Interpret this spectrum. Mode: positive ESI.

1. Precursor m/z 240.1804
Top (over 60%):
195.122 [C8H19O5+ (C2H7N lost)]
High (25 to 60%):
89.060 [C4H9O2+] 133.086
Mid (5 to 25%):
55.054 [C4H7+] 56.966 57.070 [C4H9+] 73.029 [C3H5O2+] 83.085 [C6H11+] 142.974 181.018 192.170 219.784
Assignment: Ion formula probably C10H26NO5+. This spectrum alone may not be enough to confirm it. Retention time: 2.6 min.
Possible structures for C10H22O5 [M+NH4]+ (probability): 3,6,9,12-Tetraoxatetradecan-1-ol, CCOCCOCCOCCOCCO 0.36 | not listed 0.64

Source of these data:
Source: Mus musculus
Mass spectrometer: Q Exactive
Study: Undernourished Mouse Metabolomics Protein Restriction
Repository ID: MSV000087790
